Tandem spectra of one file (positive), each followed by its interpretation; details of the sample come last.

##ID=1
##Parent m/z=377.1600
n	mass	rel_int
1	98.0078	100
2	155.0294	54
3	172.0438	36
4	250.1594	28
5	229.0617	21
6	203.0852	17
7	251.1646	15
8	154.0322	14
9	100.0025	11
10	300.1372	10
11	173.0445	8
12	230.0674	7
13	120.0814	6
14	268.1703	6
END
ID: Low-mass fragments fit 100.0025 C3H2NO3+. RT 4.9 min.

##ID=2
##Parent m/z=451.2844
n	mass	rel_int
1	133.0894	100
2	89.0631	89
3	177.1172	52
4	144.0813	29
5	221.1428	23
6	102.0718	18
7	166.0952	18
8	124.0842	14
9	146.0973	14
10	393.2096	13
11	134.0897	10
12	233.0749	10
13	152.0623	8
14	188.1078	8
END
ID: Tentative composition C27H40NaO4+. This ion alone may not settle the call. Much of the strong signal is not assigned to this ion. RT 4.2 min.

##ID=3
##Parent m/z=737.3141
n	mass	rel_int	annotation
1	284.1441	100
2	312.1385	42
3	187.0916	39	C8H15N2OS+
4	213.0701	38
5	155.0291	31	C6H7N2OS+
6	426.1857	24
7	266.1325	15
8	285.1474	15
9	169.0807	11	C8H13N2S+
10	313.1418	8
11	156.0495	7	C7H10NOS+
12	294.1270	6
13	195.0602	6	C9H11N2OS+
14	98.0070	6	C4H4NS+
END
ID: Tentatively Hydroxy Ritonavir, CC(C)C(NC(=O)N(C)Cc1csc(C(C)(C)O)n1)C(=O)NC(Cc1ccccc1)CC(O)C(Cc1ccccc1)NC(=O)OCc1cncs1 (C37H48N6O6S2, [M+H]+). Confidence 0.67. RT 5.3 min.
Ranked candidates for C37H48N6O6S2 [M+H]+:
- Hydroxy Ritonavir, CC(C)C(NC(=O)N(C)Cc1csc(C(C)(C)O)n1)C(=O)NC(Cc1ccccc1)CC(O)C(Cc1ccccc1)NC(=O)OCc1cncs1 0.67
- something else 0.33

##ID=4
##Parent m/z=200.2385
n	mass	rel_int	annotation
1	200.2386	100	precursor
2	116.1450	18	C7H18N+ (loss of C6H12)
3	115.9590	4
END
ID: Ion formula C13H30N+; adduct and structure open. A better scan would help confirm this. Confidence 0.98. RT 4.6 min.

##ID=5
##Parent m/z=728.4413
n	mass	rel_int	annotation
1	121.0661	100	C8H9O+
2	165.0919	88	C10H13O2+
3	133.0866	56
4	177.1138	34	C8H17O4+
5	209.1203	27	C12H17O3+
6	89.0620	23	C4H9O2+
7	166.0955	19
8	728.4406	18	precursor
9	711.4090	13
10	221.1404	12	C10H21O5+
11	147.0804	11	C10H11O+
12	93.0718	9	C7H9+
13	131.0717	9	C6H11O3+
14	712.4207	8	C33H62NO15+ (loss of CH4)
END
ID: Tentatively OCCOCCOCCOCCOCCOCCOCCOCCOCCOCCOCCOCCOCCOCCOc1ccccc1 (C34H62O15, [M+NH4]+). Confidence 0.67. RT 4.7 min.
Ranked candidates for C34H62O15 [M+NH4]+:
- OCCOCCOCCOCCOCCOCCOCCOCCOCCOCCOCCOCCOCCOCCOc1ccccc1 0.67
- something else 0.33

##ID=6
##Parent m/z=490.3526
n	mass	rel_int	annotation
1	430.3315	100	C27H44NO3+ (loss of C2H4O2)
2	490.3506	62	precursor
3	273.2230	54	C19H29O+
4	172.0104	51
5	412.3247	38	C27H42NO2+ (loss of C2H6O3)
6	383.2972	28	C26H39O2+
7	431.3374	26
8	161.1351	24	C12H17+
9	255.2110	22	C19H27+
10	472.3425	20	C29H46NO4+ (loss of H2O)
11	362.0876	20
12	274.2272	17
13	384.2964	17	C25H38NO2+
14	413.3228	16
END
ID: Ion C29H48NO5+, likely [M+H]+ of C29H47NO5; structure open. Likely class: Steroids and steroid derivatives. Confidence 0.90. RT 4.7 min.
Ranked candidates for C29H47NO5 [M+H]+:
- CC(=O)OC1CC(CO)CNC12OC1CC3C4CCC5CC(O)CCC5(C)C4CCC3(C)C1C2C (in silico) 0.15
- CC(=O)OC1CCC2(C)C(CCC3C2CCC2(C)C3CC3OC4(NCC(CO)CC4O)C(C)C32)C1 (in silico) 0.03
- something else 0.82

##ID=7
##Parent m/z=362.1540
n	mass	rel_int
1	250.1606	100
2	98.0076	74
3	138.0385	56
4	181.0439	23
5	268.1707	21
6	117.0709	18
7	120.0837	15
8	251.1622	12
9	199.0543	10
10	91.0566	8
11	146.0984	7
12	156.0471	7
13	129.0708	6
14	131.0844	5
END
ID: Ranked ion formulas (unconfirmed): C18H24N3O3S+ (89% of fragment height). The first would be C18H23N3O3S as [M+H]+. If C18H24N3O3S+: fragment formulas: 268.1707 C18H22NO+, 181.0439 C8H9N2OS+, 156.0471 C10H6NO+, 146.0984 C10H12N+, 138.0385 C7H8NS+, 129.0708 C10H9+, 120.0837 C5H14NS+, 117.0709 C9H9+, 98.0076 C4H4NS+, 91.0566 C4H11S+. RT 5.0 min.

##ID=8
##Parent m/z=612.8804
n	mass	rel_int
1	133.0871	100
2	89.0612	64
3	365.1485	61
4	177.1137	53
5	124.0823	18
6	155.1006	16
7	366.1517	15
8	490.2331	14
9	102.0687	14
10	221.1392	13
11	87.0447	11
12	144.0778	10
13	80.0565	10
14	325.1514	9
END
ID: Low-mass fragments fit 89.0612 C4H9O2+, 87.0447 C4H7O2+. RT 4.1 min.

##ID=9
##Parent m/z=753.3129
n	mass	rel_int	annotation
1	300.1393	100
2	328.1336	52
3	203.0855	47
4	229.0641	41
5	426.1844	34
6	129.0541	15
7	301.1415	14
8	133.0888	13
9	427.1921	12
10	177.1134	11
11	155.0285	10	C6H7N2OS+
12	329.1350	9
13	204.0890	8
14	250.1586	7
END
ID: Tentatively CC(C)C(NC(=O)N(C)Cc1csc(C(C)(O)CO)n1)C(=O)NC(Cc1ccccc1)CC(O)C(Cc1ccccc1)NC(=O)OCc1cncs1 (C37H48N6O7S2, [M+H]+). Confidence 0.62. RT 4.9 min.
Ranked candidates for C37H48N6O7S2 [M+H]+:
- CC(C)C(NC(=O)N(C)Cc1csc(C(C)(O)CO)n1)C(=O)NC(Cc1ccccc1)CC(O)C(Cc1ccccc1)NC(=O)OCc1cncs1 0.62
- CC(C)C(NC(=O)N(C)Cc1csc(C(C)(C)OO)n1)C(=O)NC(Cc1ccccc1)CC(O)C(Cc1ccccc1)NC(=O)OCc1cncs1 0.08
- something else 0.30

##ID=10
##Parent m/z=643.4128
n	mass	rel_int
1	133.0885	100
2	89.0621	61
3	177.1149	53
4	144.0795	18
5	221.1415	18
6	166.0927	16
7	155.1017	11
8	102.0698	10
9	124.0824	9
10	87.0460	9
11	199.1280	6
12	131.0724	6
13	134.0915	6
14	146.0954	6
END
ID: Tentative composition C38H57O8+. The selected precursor is its M+2 isotope peak. Confidence 0.61. RT 4.2 min.

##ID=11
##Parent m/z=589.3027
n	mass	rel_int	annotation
1	464.2191	100	C26H30N3O5+
2	465.2252	87	C30H29N2O3+
3	466.2303	37
4	589.3019	25	precursor
5	348.2086	22	C22H26N3O+
6	406.2139	20	C24H28N3O3+
7	421.2361	19
8	392.1986	15	C23H26N3O3+
9	346.1919	13	C22H24N3O+
10	299.1419	10	C17H19N2O3+
11	467.2376	9	C30H31N2O3+
12	349.2111	8
13	301.1558	8
14	586.2189	7
END
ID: Ion C33H41N4O6+, likely [M+H]+ of C33H40N4O6; structure open. Confidence 0.87. RT 4.6 min.
Ranked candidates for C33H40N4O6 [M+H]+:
- CC=C1C(=CC2=NC(=Cc3[nH]c(CC4NC(=O)C(CC)=C4C)c(C)c3CCC(=O)O)C(CCC(=O)O)=C2C)NC(=O)C1C (in silico) 0.13
- something else 0.87

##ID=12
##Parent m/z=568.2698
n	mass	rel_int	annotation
1	156.0125	100	C6H6NO2S+
2	133.0867	26
3	392.1974	25
4	245.1671	25	C15H21N2O+
5	177.1128	21
6	89.0620	19
7	166.0910	16	C6H16NO2S+
8	241.1027	16
9	129.0718	15	C10H9+
10	157.0160	15
11	144.0808	13	C10H10N+
12	189.1028	8	C11H13N2O+
13	92.0502	8	C6H6N+
14	202.1609	7	C14H20N+
END
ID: Tentative composition C27H42N3O8S+. Confidence 0.70. RT 4.4 min.

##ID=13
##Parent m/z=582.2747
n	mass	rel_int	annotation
1	250.1594	100
2	426.1857	41
3	169.0809	38	C8H13N2S+
4	98.0069	38	C4H4NS+
5	347.1583	31
6	365.1712	28	C22H25N2OS+
7	133.0857	24
8	311.1747	24
9	89.0610	23
10	124.0806	22
11	251.1633	21
12	268.1683	20
13	382.1930	19
14	129.1028	19	C6H13N2O+
END
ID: Tentatively CNC(=O)NC(C(=O)NC(Cc1ccccc1)CC(O)C(Cc1ccccc1)NC(=O)OCc1cncs1)C(C)C (C30H39N5O5S, [M+H]+). A better scan would help confirm this. Confidence 0.59. RT 4.9 min.
Ranked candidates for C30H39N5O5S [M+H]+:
- CNC(=O)NC(C(=O)NC(Cc1ccccc1)CC(O)C(Cc1ccccc1)NC(=O)OCc1cncs1)C(C)C 0.59
- something else 0.41

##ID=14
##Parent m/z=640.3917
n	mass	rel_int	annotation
1	121.0662	100	C8H9O+ (piece *CCOc1ccccc1)
2	165.0920	74	C10H13O2+ (piece *CCOCCOc1ccccc1)
3	133.0873	45
4	177.1132	23	C8H17O4+ (piece *CCOCCOCCOCCO)
5	89.0610	22	C4H9O2+ (piece *CCOCCO)
6	209.1196	17	C12H17O3+ (piece *CCOCCOCCOc1ccccc1)
7	147.0816	12	C10H11O+
8	122.0688	10
9	166.0951	9
10	640.3934	8	precursor
11	623.3578	7
12	221.1397	5	C10H21O5+ (piece *CCOCCOCCOCCOCCO)
13	191.1082	5	C12H15O2+
14	93.0718	5	C7H9+
END
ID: [M+NH4]+ of C30H54O13, probably OCCOCCOCCOCCOCCOCCOCCOCCOCCOCCOCCOCCOc1ccccc1. Likely class: Phenol ethers. Confidence 0.73. RT 4.6 min.
Ranked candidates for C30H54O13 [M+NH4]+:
- OCCOCCOCCOCCOCCOCCOCCOCCOCCOCCOCCOCCOc1ccccc1 0.73
- something else 0.27

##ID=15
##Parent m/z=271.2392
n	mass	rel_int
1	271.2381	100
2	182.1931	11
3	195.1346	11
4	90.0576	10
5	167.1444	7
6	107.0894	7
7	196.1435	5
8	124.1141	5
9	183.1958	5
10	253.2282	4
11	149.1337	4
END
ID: Tentative composition C15H31N2O2+. A better scan would help confirm this. RT 5.0 min.

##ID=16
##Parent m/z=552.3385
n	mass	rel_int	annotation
1	121.0659	100	C8H9O+ (piece *CCOc1ccccc1)
2	165.0927	49	C10H13O2+ (piece *CCOCCOc1ccccc1)
3	133.0874	36
4	89.0614	20	C4H9O2+ (piece *CCOCCO)
5	209.1176	16	C12H17O3+ (piece *CCOCCOCCOc1ccccc1)
6	177.1136	14	C8H17O4+ (piece *CCOCCOCCOCCO)
7	122.0696	11
8	147.0806	10	C10H11O+
9	93.0713	8	C7H9+
10	535.3095	6	C26H47O11+ (loss of NH3)
11	166.0943	6
12	103.0562	3
13	91.0550	3
14	210.1208	3
END
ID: [M+NH4]+ of C26H46O11, probably OCCOCCOCCOCCOCCOCCOCCOCCOCCOCCOc1ccccc1. Confidence 0.73. RT 4.5 min.
Ranked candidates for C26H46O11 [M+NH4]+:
- OCCOCCOCCOCCOCCOCCOCCOCCOCCOCCOc1ccccc1 0.73
- something else 0.27

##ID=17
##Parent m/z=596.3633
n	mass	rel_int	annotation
1	121.0659	100	C8H9O+ (piece *CCOc1ccccc1)
2	165.0917	57	C10H13O2+ (piece *CCOCCOc1ccccc1)
3	133.0870	36
4	89.0609	25	C4H9O2+ (piece *CCOCCO)
5	209.1190	17	C12H17O3+ (piece *CCOCCOCCOc1ccccc1)
6	147.0815	11	C10H11O+
7	122.0692	10
8	93.0701	9	C7H9+
9	177.1130	8	C8H17O4+ (piece *CCOCCOCCOCCO)
10	468.2446	6	C20H38NO11+
11	579.3384	5	C28H51O12+ (loss of NH3)
12	166.0957	5
13	596.3644	5	precursor
14	87.0455	4
END
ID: [M+NH4]+ of C28H50O12, probably OCCOCCOCCOCCOCCOCCOCCOCCOCCOCCOCCOc1ccccc1. Confidence 0.76. RT 4.5 min.
Ranked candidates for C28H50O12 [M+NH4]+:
- OCCOCCOCCOCCOCCOCCOCCOCCOCCOCCOCCOc1ccccc1 0.76
- something else 0.24

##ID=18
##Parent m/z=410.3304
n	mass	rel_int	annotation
1	357.2819	100	C24H37O2+ (loss of 2 H2O + NH3)
2	161.1355	18
3	358.2865	17
4	149.1332	16	C11H17+
5	189.1679	12
6	215.1827	10	C16H23+
7	355.2655	10
8	147.1209	9
9	337.2547	9
10	181.1267	9
11	107.0898	9
12	247.1718	9
13	221.1556	8	C14H21O2+
14	159.1200	8
END
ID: [M+NH4]+ of C24H40O4; probably Deoxycholic acid, CC(CCC(=O)O)C1CCC2C3CCC4CC(O)CCC4(C)C3CC(O)C12C or a near isomer. A better scan would help confirm this. Confidence 0.88. RT 6.0 min.
Ranked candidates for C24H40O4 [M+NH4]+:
- Deoxycholic acid, CC(CCC(=O)O)C1CCC2C3CCC4CC(O)CCC4(C)C3CC(O)C12C 0.43
- CC(CCC(=O)O)C1CCC2C3CCC4CCC(O)C(O)C4(C)C3CCC12C 0.07
- 11beta,12beta-Dihydroxy-5beta-cholan-24-oic Acid, CC(CCC(=O)O)C1CCC2C3CCC4CCCCC4(C)C3C(O)C(O)C12C 0.06
- CC(CCC(=O)O)C1CCC2C1C(C)CC1C2C(O)CC2CC(O)CCC21C 0.05
- CC(CCC(=O)O)C1CCC2C3CCC4CC(O)CCC4(C)C3C(O)CC12C 0.05
- something else 0.34

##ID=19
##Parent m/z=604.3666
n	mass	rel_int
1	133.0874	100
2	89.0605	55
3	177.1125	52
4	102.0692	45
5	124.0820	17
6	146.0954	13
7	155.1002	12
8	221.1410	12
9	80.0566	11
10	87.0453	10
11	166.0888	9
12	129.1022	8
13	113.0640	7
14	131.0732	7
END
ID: Low-mass fragments fit 89.0605 C4H9O2+, 87.0453 C4H7O2+. RT 4.2 min.

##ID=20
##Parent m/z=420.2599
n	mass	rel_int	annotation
1	121.0657	100	C8H9O+ (piece *CCOc1ccccc1)
2	165.0921	25	C10H13O2+ (piece *CCOCCOc1ccccc1)
3	93.0708	13	C7H9+
4	89.0611	13	C4H9O2+ (piece *CCOCCO)
5	133.0865	9
6	122.0682	6
7	147.0815	6	C10H11O+
8	103.0564	5	C8H7+
9	166.0965	4
10	209.1202	4
11	177.1118	3
12	77.0393	3
13	91.0545	2
14	149.0959	2
END
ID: [M+NH4]+ of C20H34O8, probably OCCOCCOCCOCCOCCOCCOCCOc1ccccc1. Confidence 0.77. RT 4.3 min.
Ranked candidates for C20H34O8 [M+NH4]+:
- OCCOCCOCCOCCOCCOCCOCCOc1ccccc1 0.77
- something else 0.23

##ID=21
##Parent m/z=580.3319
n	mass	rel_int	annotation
1	268.1492	100	C13H22N3OS+
2	197.0754	90	C9H13N2OS+
3	171.0959	48	C8H15N2S+
4	140.0538	41	C7H10NS+
5	250.1604	36
6	296.1439	29
7	285.1969	29
8	410.2446	18	C24H32N3O3+
9	198.0779	11
10	251.1631	11
11	269.1514	8
12	133.0875	8
13	89.0604	7
14	375.2062	7	C24H27N2O2+
END
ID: Tentatively CC(C)c1nc(CN(C)C(=O)NC(C(=O)NC(Cc2ccccc2)CC(O)C(N)Cc2ccccc2)C(C)C)cs1 or a related isomer (C32H45N5O3S, [M+H]+). Confidence 0.52. RT 5.1 min.
Ranked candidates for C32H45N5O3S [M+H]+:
- CC(C)c1nc(CN(C)C(=O)NC(C(=O)NC(Cc2ccccc2)CC(O)C(N)Cc2ccccc2)C(C)C)cs1 0.48
- something else 0.52

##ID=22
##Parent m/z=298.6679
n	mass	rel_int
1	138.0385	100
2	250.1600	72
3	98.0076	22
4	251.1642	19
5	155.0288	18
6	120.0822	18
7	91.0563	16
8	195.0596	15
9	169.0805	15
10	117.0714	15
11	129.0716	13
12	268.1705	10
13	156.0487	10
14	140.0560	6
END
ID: Unassigned. RT 4.4 min.

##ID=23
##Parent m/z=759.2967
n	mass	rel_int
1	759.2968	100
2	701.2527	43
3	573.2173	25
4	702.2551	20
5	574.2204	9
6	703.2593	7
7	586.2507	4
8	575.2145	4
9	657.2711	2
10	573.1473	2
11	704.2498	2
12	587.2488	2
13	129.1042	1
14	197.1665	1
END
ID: Tentatively Hydroxy Ritonavir, CC(C)C(NC(=O)N(C)Cc1csc(C(C)(C)O)n1)C(=O)NC(Cc1ccccc1)CC(O)C(Cc1ccccc1)NC(=O)OCc1cncs1 (C37H48N6O6S2, [M+Na]+). Confidence 0.57. RT 5.3 min.
Ranked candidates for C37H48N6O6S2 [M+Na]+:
- Hydroxy Ritonavir, CC(C)C(NC(=O)N(C)Cc1csc(C(C)(C)O)n1)C(=O)NC(Cc1ccccc1)CC(O)C(Cc1ccccc1)NC(=O)OCc1cncs1 0.57
- something else 0.43

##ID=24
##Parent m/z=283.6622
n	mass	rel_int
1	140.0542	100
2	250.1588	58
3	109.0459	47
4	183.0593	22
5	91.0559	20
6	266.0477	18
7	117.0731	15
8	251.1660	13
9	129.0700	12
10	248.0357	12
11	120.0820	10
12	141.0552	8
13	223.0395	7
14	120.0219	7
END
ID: Unassigned. RT 4.7 min.

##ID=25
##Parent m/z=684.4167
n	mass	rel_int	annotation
1	121.0661	100	C8H9O+
2	165.0915	67	C10H13O2+
3	133.0880	36
4	467.1449	27
5	361.1341	17
6	684.4099	17
7	109.0455	16
8	89.0609	15	C4H9O2+
9	445.1656	15
10	464.1346	14
11	177.1122	13	C8H17O4+
12	667.3873	11
13	410.1046	11
14	501.1188	10
END
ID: Tentatively OCCOCCOCCOCCOCCOCCOCCOCCOCCOCCOCCOCCOCCOc1ccccc1 (C32H58O14, [M+NH4]+). Confidence 0.63. RT 4.7 min.
Ranked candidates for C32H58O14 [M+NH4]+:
- OCCOCCOCCOCCOCCOCCOCCOCCOCCOCCOCCOCCOCCOc1ccccc1 0.63
- something else 0.37

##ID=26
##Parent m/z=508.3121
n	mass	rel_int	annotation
1	121.0660	100	C8H9O+ (piece *CCOc1ccccc1)
2	165.0921	48	C10H13O2+ (piece *CCOCCOc1ccccc1)
3	133.0877	21
4	89.0612	20	C4H9O2+ (piece *CCOCCO)
5	209.1186	11	C12H17O3+ (piece *CCOCCOCCOc1ccccc1)
6	122.0693	10
7	93.0712	9	C7H9+
8	177.1126	8	C8H17O4+ (piece *CCOCCOCCOCCO)
9	147.0820	8	C10H11O+
10	166.0951	4
11	491.2864	3
12	103.0544	2
13	210.1258	2
14	163.1124	2
END
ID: [M+NH4]+ of C24H42O10, probably OCCOCCOCCOCCOCCOCCOCCOCCOCCOc1ccccc1. Confidence 0.76. RT 4.4 min.
Ranked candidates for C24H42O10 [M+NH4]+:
- OCCOCCOCCOCCOCCOCCOCCOCCOCCOc1ccccc1 0.76
- something else 0.24

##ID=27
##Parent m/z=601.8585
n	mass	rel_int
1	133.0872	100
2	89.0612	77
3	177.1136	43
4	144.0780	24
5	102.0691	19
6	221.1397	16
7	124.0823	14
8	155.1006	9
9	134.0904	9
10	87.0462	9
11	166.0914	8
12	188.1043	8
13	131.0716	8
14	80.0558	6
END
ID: Low-mass fragments fit 89.0612 C4H9O2+, 87.0462 C4H7O2+. RT 4.1 min.

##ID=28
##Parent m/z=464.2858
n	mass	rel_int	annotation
1	121.0662	100	C8H9O+
2	165.0923	38	C10H13O2+
3	133.0867	17
4	89.0615	12	C4H9O2+
5	93.0724	11
6	122.0694	11
7	147.0817	10	C10H11O+
8	209.1197	8	C12H17O3+
9	103.0561	5	C8H7+
10	91.0564	5	C7H7+
11	177.1125	4	C8H17O4+
12	166.0958	4
13	77.0392	4
14	149.0979	3
END
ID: Tentatively OCCOCCOCCOCCOCCOCCOCCOCCOc1ccccc1 (C22H38O9, [M+NH4]+). Confidence 0.66. RT 4.4 min.
Ranked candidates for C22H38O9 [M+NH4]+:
- OCCOCCOCCOCCOCCOCCOCCOCCOc1ccccc1 0.66
- something else 0.34

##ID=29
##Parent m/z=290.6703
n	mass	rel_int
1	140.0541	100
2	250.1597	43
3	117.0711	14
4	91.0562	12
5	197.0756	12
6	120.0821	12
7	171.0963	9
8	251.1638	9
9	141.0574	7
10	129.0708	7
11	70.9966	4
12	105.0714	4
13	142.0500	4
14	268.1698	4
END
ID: Unassigned. RT 5.1 min.

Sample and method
Organism or sample type: Homo sapiens
Mass spectrometer: maXis
Preparation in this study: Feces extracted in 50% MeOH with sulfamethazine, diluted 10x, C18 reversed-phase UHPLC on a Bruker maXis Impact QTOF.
Sample metadata: treatment: with buffer; extract: 50% methanol; material: feces; clinical group: HIV infection with opioid and methamphetamine addiction; method: C18 RP-UHPLC, Bruker maXis Impact
Project: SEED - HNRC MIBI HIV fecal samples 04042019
